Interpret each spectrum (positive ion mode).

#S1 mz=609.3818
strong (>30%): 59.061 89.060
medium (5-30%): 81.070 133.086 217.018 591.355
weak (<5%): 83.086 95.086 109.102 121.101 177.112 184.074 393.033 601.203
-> Best ion formula, uncertain: C36H54N2O4P+. This ion alone may not settle the call. Retention 9.7 min.

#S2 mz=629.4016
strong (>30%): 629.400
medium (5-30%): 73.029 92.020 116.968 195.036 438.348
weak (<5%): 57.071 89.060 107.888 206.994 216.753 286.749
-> By mass alone: 89.060 C4H9O2+, 73.029 C3H5O2+, 57.071 C4H9+. Possible markers: 89.060 (polyethylene glycol unit). Retention 9.6 min.

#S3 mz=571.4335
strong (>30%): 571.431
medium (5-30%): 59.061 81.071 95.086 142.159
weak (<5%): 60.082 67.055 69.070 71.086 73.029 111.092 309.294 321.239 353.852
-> By mass alone: 142.159 C9H20N+, 95.086 C7H11+, 81.071 C6H9+. Retention 8.9 min.

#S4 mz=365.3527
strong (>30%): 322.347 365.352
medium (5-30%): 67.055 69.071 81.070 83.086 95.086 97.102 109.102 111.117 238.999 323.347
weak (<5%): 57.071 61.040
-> Likely formula C23H44N2O ([M+H]+, ion C23H45N2O+). Retention 9.2 min.

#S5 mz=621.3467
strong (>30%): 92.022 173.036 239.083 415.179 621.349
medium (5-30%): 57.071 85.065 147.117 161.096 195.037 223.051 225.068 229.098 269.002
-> By mass alone: 147.117 C11H15+, 85.065 C5H9O+, 57.071 C4H9+. Retention 9.0 min.

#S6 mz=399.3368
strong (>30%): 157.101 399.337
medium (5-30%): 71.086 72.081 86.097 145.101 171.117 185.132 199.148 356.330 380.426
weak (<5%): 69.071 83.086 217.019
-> By mass alone: 157.101 C12H13+, 145.101 C11H13+, 72.081 C4H10N+. Tentative formulas, best first: C26H43N2O+ 0.79. The first would be C26H42N2O as [M+H]+. Retention 8.4 min.

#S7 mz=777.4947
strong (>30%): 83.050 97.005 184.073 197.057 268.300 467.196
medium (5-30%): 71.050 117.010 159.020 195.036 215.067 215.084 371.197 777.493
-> By mass alone: 83.050 C5H7O+, 71.050 C4H7O+. Retention 9.0 min.

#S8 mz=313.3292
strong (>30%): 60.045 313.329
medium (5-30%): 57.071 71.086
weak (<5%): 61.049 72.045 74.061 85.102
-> By mass alone: 85.102 C6H13+, 71.086 C5H11+. Retention 9.0 min.

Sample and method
Source: Homo sapiens
Mass spectrometer: Q-Exactive MS
Study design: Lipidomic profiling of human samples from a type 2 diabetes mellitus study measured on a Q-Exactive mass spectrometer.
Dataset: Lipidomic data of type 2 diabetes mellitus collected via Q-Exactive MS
Tags: metabolomics
